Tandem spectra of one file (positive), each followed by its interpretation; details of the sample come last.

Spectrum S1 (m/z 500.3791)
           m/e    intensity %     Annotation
      117.0911            100     C6H13O2+
      175.1331             43     C9H19O3+
      115.0754             18     C6H11O2+
      233.1748             16    C12H25O4+
      447.3471              8
      483.3527              7 C24H51O9+ (NH3 lost)
       99.0804              6      C6H11O+
      291.2175              4
      101.0963              4      C6H13O+
Interpretation: [M+NH4]+ of C24H50O9, probably PPG (8), CC(O)COC(C)COC(C)COC(C)COC(C)COC(C)COC(C)COC(C)CO. Likely class: Organooxygen compounds. (p = 0.75). RT 7.8 min.
Structure candidates for C24H50O9 [M+NH4]+, most likely first: PPG (8), CC(O)COC(C)COC(C)COC(C)COC(C)COC(C)COC(C)COC(C)CO 0.75 | OCCCOCCCOCCCOCCCOCCCOCCCOCCCOCCCO 0.05 | CC(O)COC(C)COC(C)COC(C)COCC(C)OCC(C)OCC(C)OCC(C)O 0.04 | something else 0.16

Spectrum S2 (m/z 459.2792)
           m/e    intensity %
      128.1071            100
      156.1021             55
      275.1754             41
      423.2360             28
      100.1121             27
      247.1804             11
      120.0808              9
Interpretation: By mass alone: 156.1021 C8H14NO2+, 128.1071 C7H14NO+, 120.0808 C8H10N+, 100.1121 C6H14N+. Formula: undetermined. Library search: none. RT 7.9 min.

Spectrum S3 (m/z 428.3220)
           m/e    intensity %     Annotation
      115.0754            100     C6H11O2+
       97.0648             23       C6H9O+
      231.1590             10    C12H23O4+
      173.1174              7     C9H17O3+
      117.0910              5     C6H13O2+
Interpretation: C20H46NO8+; most likely C20H42O8 as [M+NH4]+. No structure assigned. (p = 0.78). RT 7.9 min.

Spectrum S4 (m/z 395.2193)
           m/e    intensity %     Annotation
      291.1952            100    C18H27O3+
      123.0804             54      C8H11O+
      109.0649             53       C7H9O+
      273.1846             48    C18H25O2+
      305.2109             43 C19H29O3+ (H7ClO3 lost)
       81.0700             38        C6H9+
      107.0856             30       C8H11+
      149.0962             29     C10H13O+
      125.0960             26      C8H13O+
      121.1013             25       C9H13+
      145.1013             23      C11H13+
       95.0855             23       C7H11+
       93.0699             23        C7H9+
      163.1118             23     C11H15O+
      159.1169             21      C12H15+
      119.0855             21       C9H11+
       95.0492             21       C6H7O+
      131.0856             19      C10H11+
Interpretation: Tentative composition C19H36ClO6+. This ion alone may not settle the call. (p = 0.53). RT 8.0 min.

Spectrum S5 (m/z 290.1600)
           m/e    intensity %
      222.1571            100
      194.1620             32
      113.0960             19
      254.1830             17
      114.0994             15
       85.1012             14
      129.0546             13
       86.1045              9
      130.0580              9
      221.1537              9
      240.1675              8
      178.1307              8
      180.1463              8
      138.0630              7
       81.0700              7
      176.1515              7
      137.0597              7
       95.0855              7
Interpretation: Composition C13H24NO6+; not identified further. A better scan would help confirm this. Much of the strong signal is not assigned to this ion. RT 8.0 min.

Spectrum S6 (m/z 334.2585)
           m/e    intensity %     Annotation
      221.1538            100    C14H21O2+
      174.9527             81
      253.1799             41 C15H25O3+ (C2H11NO2 lost)
      113.0961             18      C7H13O+
      126.0220             17
      289.2016             15 C15H29O5+ (C2H7N lost)
      317.1747             15
      193.1589             15
      239.1643             14 C14H23O3+ (C3H13NO2 lost)
      129.0545             11      C6H9O3+
      271.1921              9
       85.1013              9       C6H13+
      141.0909              9     C8H13O2+
       81.0700              8        C6H9+
      316.2617              8
       95.0854              8       C7H11+
      115.0755              7     C6H11O2+
      299.1637              7
Interpretation: C17H36NO5+; most likely C17H32O5 as [M+NH4]+. No structure assigned. (p = 0.88). RT 8.0 min.

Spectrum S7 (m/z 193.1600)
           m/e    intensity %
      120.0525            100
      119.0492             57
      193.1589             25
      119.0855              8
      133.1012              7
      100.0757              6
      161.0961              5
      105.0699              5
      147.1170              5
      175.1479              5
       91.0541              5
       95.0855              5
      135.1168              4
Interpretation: By mass alone: 133.1012 C10H13+, 119.0855 C9H11+, 105.0699 C8H9+. Formula: undetermined. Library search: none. RT 8.0 min.

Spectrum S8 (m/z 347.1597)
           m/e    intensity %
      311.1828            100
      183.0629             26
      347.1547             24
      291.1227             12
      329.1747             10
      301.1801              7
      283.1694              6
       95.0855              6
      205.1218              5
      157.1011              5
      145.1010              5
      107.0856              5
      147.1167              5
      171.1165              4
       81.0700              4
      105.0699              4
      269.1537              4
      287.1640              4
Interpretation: Mass differences fit HCl to 311.1828. By mass alone: 95.0855 C7H11+. Formula: undetermined. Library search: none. RT 8.0 min.

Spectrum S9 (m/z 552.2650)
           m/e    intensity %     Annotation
      155.0704            100     C8H11O3+
       87.0442             31      C4H7O2+
      259.1176             27    C12H19O6+
      173.0810             22     C8H13O4+
      241.1068             13    C12H17O5+
      191.0914             13     C8H15O5+
      345.1542             12    C16H25O8+
      277.1282             11    C12H21O7+
      363.1656              7    C16H27O9+
      105.0546              7      C4H9O3+
Interpretation: [M+NH4]+ of C24H38O13, probably CC(O)CC(=O)OC(C)CC(=O)OC(C)CC(=O)OC(C)CC(=O)OC(C)CC(=O)OC(C)CC(=O)O. Likely class: Carboxylic acids and derivatives. (p = 0.76). RT 8.1 min.
Structure candidates for C24H38O13 [M+NH4]+, most likely first: CC(O)CC(=O)OC(C)CC(=O)OC(C)CC(=O)OC(C)CC(=O)OC(C)CC(=O)OC(C)CC(=O)O 0.76 | something else 0.24

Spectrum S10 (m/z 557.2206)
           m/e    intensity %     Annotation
      557.2181            100 C24H38NaO13+ precursor
      281.0994             32  C12H18NaO6+
      195.0631             22   C8H12NaO4+
      367.1362             18  C16H24NaO8+
      299.1096             15  C12H20NaO7+
      385.1469             12  C16H26NaO9+
      453.1722              9 C20H30NaO10+
      471.1825              9 C20H32NaO11+ (C4H6O2 lost)
      213.0733              8   C8H14NaO5+
      369.1949              4
      135.0804              2      C9H11O+
      387.2045              2
      105.0697              2        C8H9+
      107.0852              2       C8H11+
      109.0645              1       C7H9O+
       93.0698              1        C7H9+
      447.3471              1
Interpretation: Tentatively CC(O)CC(=O)OC(C)CC(=O)OC(C)CC(=O)OC(C)CC(=O)OC(C)CC(=O)OC(C)CC(=O)O (C24H38O13, [M+Na]+). (p = 0.53). RT 8.1 min.
Structure candidates for C24H38O13 [M+Na]+, most likely first: CC(O)CC(=O)OC(C)CC(=O)OC(C)CC(=O)OC(C)CC(=O)OC(C)CC(=O)OC(C)CC(=O)O 0.53 | something else 0.47

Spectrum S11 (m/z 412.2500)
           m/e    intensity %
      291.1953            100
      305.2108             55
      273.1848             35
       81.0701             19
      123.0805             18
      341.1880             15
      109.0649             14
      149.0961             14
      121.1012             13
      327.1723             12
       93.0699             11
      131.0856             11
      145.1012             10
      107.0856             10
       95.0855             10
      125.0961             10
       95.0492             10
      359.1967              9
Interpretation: By mass alone: 149.0961 C10H13O+, 145.1012 C11H13+, 131.0856 C10H11+, 125.0961 C8H13O+, 123.0805 C8H11O+, 121.1012 C9H13+, 109.0649 C7H9O+, 107.0856 C8H11+, 95.0855 C7H11+, 95.0492 C6H7O+, 93.0699 C7H9+, 81.0701 C6H9+. Formula candidates: C25H34NO4+ 0.22. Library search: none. RT 8.1 min.

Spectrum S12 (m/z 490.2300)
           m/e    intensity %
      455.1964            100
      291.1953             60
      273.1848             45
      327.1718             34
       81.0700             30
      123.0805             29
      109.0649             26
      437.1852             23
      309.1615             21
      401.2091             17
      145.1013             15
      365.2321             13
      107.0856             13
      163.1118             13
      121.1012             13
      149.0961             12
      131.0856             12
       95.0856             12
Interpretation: By mass alone: 163.1118 C11H15O+, 149.0961 C10H13O+, 145.1013 C11H13+, 131.0856 C10H11+, 123.0805 C8H11O+, 121.1012 C9H13+, 109.0649 C7H9O+, 107.0856 C8H11+, 95.0856 C7H11+, 81.0700 C6H9+. Formula: undetermined. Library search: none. RT 8.1 min.

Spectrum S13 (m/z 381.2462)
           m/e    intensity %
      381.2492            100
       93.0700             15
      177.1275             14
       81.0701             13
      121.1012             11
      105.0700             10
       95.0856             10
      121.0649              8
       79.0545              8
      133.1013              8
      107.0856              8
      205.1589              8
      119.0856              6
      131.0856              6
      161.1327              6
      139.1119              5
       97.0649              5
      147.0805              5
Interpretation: Formula candidates: C22H37O3S+ 0.54. Assuming C22H37O3S+: fragments: 205.1589 C14H21O+, 177.1275 C12H17O+, 161.1327 C12H17+, 147.0805 C10H11O+, 139.1119 C9H15O+, 133.1013 C10H13+, 131.0856 C10H11+, 121.1012 C9H13+, 121.0649 C8H9O+, 119.0856 C9H11+, 107.0856 C8H11+, 105.0700 C8H9+, 97.0649 C6H9O+, 95.0856 C7H11+, 93.0700 C7H9+, 81.0701 C6H9+, 79.0545 C6H7+. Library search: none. RT 8.2 min.

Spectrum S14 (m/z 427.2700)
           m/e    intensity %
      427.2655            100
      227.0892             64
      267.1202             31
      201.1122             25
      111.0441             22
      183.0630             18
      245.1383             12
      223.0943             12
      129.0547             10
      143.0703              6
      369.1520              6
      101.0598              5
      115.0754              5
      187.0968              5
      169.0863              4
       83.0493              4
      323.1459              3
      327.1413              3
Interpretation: By mass alone: 169.0863 C9H13O3+, 143.0703 C7H11O3+, 129.0547 C6H9O3+, 115.0754 C6H11O2+, 111.0441 C6H7O2+, 101.0598 C5H9O2+, 83.0493 C5H7O+. Formula: undetermined. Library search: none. RT 8.2 min.

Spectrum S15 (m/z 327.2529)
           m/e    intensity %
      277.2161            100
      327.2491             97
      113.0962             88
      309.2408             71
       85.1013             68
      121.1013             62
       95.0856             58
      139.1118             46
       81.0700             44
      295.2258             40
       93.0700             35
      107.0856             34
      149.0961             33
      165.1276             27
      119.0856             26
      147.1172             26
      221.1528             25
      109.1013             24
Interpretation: Mass differences fit CH4O to 295.2258. By mass alone: 165.1276 C11H17O+, 139.1118 C9H15O+, 121.1013 C9H13+, 119.0856 C9H11+, 113.0962 C7H13O+, 109.1013 C8H13+, 107.0856 C8H11+, 95.0856 C7H11+, 93.0700 C7H9+, 85.1013 C6H13+, 81.0700 C6H9+. Formula: undetermined. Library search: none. RT 8.2 min.

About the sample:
Source given for the study: environmental samples
Acquired on: Q Exactive
Setting: coral reef, Moorea
Material: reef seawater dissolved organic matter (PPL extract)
Extract: solid-phase extraction (PPL)
Data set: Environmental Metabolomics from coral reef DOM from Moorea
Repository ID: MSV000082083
